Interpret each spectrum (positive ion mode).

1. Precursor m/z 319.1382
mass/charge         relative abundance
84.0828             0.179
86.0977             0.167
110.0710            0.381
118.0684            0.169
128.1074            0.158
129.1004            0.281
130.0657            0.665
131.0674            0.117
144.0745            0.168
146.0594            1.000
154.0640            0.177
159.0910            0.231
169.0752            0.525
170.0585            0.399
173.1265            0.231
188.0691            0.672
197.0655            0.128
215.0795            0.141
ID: Ion formula probably C15H19N4O4+. Confidence 0.61. Observed at 170 s.
Peak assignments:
- 215.0795 C7H11N4O4+
- 188.0691 C9H8N4O+•
- 154.0640 C8H10O3+•
- 130.0657 C9H8N+
- 128.1074 C7H14NO+
- 110.0710 C5H8N3+
- 86.0977 C5H12N+
Ranked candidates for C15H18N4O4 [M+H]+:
- NCC(=O)NCC(=O)NC(Cc1c[nH]c2ccccc12)C(=O)O 15%
- Asn-Trp, NC(=O)CC(N)C(=O)NC(Cc1c[nH]c2ccccc12)C(=O)O 11%
- NCC(=O)NC(Cc1c[nH]c2ccccc12)C(=O)NCC(=O)O 9%
- CC(NC(N)=O)C(=O)NC(Cc1c[nH]c2ccccc12)C(=O)O (in silico) 3%
- none of these 62%

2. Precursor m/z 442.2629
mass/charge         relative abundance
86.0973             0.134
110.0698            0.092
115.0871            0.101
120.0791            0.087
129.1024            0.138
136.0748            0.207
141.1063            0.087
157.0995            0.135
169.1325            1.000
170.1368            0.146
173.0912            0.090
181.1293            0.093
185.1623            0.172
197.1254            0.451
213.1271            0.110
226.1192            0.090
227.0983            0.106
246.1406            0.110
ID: Ion formula probably C20H36N5O6+. Confidence 0.80. Observed at 161 s.
Peak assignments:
- 227.0983 C5H15N4O6+
- 226.1192 C10H16N3O3+
- 213.1271 C15H17O+
- 197.1254 C5H17N4O4+
- 181.1293 C5H17N4O3+
- 136.0748 C6H8N4+•
- 129.1024 C6H13N2O+
- 115.0871 C5H11N2O+
- 86.0973 C5H12N+

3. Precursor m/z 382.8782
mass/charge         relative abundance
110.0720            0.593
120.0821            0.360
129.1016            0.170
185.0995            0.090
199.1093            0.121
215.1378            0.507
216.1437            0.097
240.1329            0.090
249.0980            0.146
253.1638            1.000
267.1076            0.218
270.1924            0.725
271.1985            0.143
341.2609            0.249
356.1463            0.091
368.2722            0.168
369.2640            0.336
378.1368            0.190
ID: By mass alone: 120.0821 C8H10N+. Observed at 180 s.

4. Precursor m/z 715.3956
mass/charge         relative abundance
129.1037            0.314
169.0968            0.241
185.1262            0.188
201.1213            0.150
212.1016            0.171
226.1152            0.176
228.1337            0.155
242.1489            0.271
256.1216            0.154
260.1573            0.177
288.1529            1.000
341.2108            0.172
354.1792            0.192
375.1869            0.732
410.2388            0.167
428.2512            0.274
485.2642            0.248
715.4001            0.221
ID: By mass alone: 129.1037 C6H13N2O+. Observed at 182 s.

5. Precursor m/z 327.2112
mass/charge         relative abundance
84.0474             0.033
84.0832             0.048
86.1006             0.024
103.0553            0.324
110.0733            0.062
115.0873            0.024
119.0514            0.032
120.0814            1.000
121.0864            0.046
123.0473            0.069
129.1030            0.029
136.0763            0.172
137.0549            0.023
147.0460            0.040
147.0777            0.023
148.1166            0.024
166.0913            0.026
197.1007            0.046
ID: By mass alone: 120.0814 C8H10N+, 103.0553 C8H7+. Observed at 179 s.

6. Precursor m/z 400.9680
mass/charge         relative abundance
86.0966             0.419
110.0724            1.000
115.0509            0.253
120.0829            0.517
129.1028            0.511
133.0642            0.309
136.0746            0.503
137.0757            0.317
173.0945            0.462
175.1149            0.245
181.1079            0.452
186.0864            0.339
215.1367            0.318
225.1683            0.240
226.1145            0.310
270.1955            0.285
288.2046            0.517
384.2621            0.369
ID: By mass alone: 86.0966 C5H12N+. Observed at 175 s.

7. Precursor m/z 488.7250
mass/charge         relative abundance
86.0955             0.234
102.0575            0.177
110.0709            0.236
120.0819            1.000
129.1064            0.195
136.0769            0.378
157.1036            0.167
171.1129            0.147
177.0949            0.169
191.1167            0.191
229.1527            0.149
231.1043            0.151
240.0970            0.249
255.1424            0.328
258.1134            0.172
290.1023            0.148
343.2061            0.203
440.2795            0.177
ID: By mass alone: 136.0769 C8H10NO+, 120.0819 C8H10N+, 110.0709 C5H8N3+. Observed at 174 s.

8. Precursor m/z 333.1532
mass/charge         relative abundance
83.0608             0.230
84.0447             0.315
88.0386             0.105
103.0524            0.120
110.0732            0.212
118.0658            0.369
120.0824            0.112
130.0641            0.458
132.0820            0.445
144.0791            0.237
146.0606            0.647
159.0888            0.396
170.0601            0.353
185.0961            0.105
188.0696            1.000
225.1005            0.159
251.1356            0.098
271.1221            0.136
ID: C16H21N4O4+; most likely C16H20N4O4 as [M+H]+. No structure assigned. This scan alone may not settle the call. Confidence 0.76. Observed at 173 s.
Peak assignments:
- 225.1005 C11H15NO4+•
- 188.0696 C9H8N4O+•
- 185.0961 C13H13O+
- 170.0601 C11H8NO+
- 159.0888 C5H11N4O2+
- 146.0606 C9H8NO+
- 132.0820 C9H10N+
- 118.0658 C8H8N+
- 84.0447 C4H6NO+
- 83.0608 C4H7N2+
Ranked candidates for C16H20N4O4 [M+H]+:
- NC(=O)C(N)CCC(=O)NC(Cc1c[nH]c2ccccc12)C(=O)O 17%
- NC(=O)NCCCC(=O)NC(Cc1c[nH]c2ccccc12)C(=O)O (in silico) 3%
- Glutaminyl-tryptophan, NC(=O)CCC(N)C(=O)NC(Cc1c[nH]c2ccccc12)C(=O)O 3%
- none of these 77%

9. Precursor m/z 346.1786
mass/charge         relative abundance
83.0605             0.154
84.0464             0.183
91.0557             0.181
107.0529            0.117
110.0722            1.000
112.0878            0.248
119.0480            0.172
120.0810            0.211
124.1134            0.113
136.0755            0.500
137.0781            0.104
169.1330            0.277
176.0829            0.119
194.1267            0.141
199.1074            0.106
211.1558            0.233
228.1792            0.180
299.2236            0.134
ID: By mass alone: 124.1134 C8H14N+, 120.0810 C8H10N+, 83.0605 C4H7N2+. Observed at 159 s.

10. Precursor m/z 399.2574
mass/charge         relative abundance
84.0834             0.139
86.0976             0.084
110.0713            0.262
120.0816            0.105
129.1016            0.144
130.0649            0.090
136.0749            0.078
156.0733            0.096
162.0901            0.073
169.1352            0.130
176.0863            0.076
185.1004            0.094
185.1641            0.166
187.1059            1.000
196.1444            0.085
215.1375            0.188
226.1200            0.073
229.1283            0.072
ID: By mass alone: 130.0649 C9H8N+, 120.0816 C8H10N+, 86.0976 C5H12N+. Observed at 159 s.

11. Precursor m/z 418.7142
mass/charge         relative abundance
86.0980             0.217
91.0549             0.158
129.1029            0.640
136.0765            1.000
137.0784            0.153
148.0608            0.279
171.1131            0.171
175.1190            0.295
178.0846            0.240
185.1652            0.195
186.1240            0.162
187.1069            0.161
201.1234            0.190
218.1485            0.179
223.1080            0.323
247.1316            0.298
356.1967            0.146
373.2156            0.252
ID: By mass alone: 136.0765 C8H10NO+, 91.0549 C7H7+. Observed at 167 s.

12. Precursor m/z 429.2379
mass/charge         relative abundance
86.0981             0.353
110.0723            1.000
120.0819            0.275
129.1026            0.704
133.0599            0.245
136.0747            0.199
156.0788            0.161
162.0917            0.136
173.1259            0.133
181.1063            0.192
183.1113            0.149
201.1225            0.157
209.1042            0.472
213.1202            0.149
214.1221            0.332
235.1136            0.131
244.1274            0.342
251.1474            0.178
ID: By mass alone: 120.0819 C8H10N+. Observed at 183 s.

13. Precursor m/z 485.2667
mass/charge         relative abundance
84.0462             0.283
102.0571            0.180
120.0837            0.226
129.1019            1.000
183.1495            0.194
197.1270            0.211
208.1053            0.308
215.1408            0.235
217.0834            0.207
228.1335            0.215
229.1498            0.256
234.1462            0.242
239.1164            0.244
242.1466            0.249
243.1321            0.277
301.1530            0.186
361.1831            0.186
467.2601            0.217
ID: Neutral losses: H2O to 467.2601. Observed at 177 s.

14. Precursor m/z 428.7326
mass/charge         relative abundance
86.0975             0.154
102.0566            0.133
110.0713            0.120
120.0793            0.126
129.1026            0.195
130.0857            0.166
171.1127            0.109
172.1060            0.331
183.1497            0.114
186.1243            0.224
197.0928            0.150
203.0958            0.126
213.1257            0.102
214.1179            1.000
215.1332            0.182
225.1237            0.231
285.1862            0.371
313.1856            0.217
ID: By mass alone: 86.0975 C5H12N+. Observed at 179 s.

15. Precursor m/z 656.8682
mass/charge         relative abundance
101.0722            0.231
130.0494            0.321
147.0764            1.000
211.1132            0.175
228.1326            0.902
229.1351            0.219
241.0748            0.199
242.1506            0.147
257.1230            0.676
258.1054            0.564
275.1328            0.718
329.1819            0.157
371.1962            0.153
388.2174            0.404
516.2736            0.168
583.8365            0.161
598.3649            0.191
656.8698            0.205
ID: By mass alone: 147.0764 C5H11N2O3+, 101.0722 C4H9N2O+. Observed at 180 s.

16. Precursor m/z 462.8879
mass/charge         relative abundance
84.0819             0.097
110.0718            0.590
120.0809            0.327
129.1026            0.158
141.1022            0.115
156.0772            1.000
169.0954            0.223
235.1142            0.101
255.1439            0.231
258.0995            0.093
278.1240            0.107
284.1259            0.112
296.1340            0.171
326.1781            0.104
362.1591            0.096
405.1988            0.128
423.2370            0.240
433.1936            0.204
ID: By mass alone: 120.0809 C8H10N+, 84.0819 C5H10N+. Observed at 173 s.

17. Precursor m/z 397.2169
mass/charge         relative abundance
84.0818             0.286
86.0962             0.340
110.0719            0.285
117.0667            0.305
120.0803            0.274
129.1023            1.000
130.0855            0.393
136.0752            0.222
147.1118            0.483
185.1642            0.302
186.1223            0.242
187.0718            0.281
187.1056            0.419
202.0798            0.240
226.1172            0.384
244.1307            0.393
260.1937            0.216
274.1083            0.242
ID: By mass alone: 86.0962 C5H12N+, 84.0818 C5H10N+. Observed at 158 s.

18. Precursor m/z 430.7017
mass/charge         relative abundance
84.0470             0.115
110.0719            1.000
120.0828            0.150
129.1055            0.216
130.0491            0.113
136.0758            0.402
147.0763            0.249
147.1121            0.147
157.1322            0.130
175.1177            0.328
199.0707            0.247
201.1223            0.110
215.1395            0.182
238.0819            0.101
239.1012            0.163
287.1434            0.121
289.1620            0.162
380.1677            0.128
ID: By mass alone: 147.0763 C5H11N2O3+. Observed at 160 s.

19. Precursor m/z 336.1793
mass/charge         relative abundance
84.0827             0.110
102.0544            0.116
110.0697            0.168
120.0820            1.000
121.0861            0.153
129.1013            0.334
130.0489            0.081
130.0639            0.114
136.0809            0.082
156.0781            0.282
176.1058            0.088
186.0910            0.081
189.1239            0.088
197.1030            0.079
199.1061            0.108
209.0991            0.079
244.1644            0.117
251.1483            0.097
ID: Ion formula probably C18H26NO5+. Confidence 0.66. Observed at 171 s.
Peak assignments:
- 186.0910 C12H12NO+
- 120.0820 C8H10N+
- 102.0544 C4H8NO2+

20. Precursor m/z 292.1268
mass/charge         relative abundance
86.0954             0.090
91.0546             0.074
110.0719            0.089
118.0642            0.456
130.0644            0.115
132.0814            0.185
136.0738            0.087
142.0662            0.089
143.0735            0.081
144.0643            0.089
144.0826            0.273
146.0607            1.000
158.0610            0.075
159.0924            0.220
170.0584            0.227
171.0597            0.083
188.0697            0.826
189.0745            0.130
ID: Tentatively NC(CO)C(=O)NC(Cc1c[nH]c2ccccc12)C(=O)O or a related isomer (C14H17N3O4, [M+H]+). Class: Carboxylic acids and derivatives. Confidence 0.64. Observed at 168 s.
Peak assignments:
- 170.0584 C8H10O4+•
- 159.0924 C10H11N2+
- 158.0610 C10H8NO+
- 146.0607 C9H8NO+
- 142.0662 C10H8N+
- 132.0814 C9H10N+
- 130.0644 C9H8N+
- 110.0719 C5H8N3+
- 91.0546 C7H7+
Ranked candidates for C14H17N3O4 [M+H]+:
- NC(CO)C(=O)NC(Cc1c[nH]c2ccccc12)C(=O)O 64%
- none of these 36%

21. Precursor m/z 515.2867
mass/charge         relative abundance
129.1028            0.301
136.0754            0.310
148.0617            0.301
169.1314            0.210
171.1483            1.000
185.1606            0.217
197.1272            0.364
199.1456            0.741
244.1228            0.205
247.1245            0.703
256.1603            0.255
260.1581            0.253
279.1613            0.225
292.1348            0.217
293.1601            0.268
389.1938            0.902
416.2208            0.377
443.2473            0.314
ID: Not annotated. Observed at 182 s.

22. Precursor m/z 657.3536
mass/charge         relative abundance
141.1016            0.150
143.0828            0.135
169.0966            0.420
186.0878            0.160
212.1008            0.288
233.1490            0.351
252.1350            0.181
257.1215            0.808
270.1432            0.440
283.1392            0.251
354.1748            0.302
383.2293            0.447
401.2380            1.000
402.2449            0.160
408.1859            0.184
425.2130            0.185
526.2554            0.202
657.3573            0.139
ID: C28H49N8O10+; most likely C28H48N8O10 as [M+H]+. No structure assigned. Confidence 0.87. Observed at 183 s.
Peak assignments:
- 657.3573 precursor
- 252.1350 C12H18N3O3+
- 186.0878 C7H12N3O3+
- 143.0828 C6H11N2O2+

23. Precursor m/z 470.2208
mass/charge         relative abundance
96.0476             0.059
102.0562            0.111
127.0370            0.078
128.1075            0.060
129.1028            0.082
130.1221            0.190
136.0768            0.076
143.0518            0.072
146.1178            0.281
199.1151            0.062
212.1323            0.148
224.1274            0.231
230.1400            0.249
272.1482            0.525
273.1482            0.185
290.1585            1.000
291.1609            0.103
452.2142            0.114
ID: C19H36NO12+; most likely C19H35NO12 as [M+H]+. No structure assigned. Confidence 0.95. Observed at 147 s.
Peak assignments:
- 452.2142 C19H34NO11+ (loss of H2O)
- 273.1482 C17H21O3+
- 272.1482 C13H22NO5+
- 230.1400 C11H20NO4+
- 224.1274 C12H18NO3+
- 146.1178 C7H16NO2+
- 136.0768 C8H10NO+
- 130.1221 C7H16NO+
- 128.1075 C7H14NO+
- 102.0562 C4H8NO2+

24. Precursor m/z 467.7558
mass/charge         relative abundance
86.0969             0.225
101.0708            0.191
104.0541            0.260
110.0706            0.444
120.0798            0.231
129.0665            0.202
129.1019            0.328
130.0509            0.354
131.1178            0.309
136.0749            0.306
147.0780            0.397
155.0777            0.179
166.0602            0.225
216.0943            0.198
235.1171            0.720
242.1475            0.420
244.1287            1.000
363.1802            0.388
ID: By mass alone: 130.0509 C5H8NO3+, 101.0708 C4H9N2O+, 86.0969 C5H12N+. Observed at 166 s.

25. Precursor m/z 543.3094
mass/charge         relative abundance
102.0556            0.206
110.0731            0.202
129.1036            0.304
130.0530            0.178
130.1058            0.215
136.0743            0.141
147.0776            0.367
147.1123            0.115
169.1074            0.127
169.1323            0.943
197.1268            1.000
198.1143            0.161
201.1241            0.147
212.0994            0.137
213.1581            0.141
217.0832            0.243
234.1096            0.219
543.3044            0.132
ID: By mass alone: 147.1123 C6H15N2O2+, 129.1036 C6H13N2O+, 102.0556 C4H8NO2+. Observed at 165 s.

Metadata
Organism: Mus musculus
Acquired on: maXis 4G
Extract: methanol-water (7:3)
Material: stomach
Treatment: vehicle
Dataset: Bile acids gavage experiment
Repository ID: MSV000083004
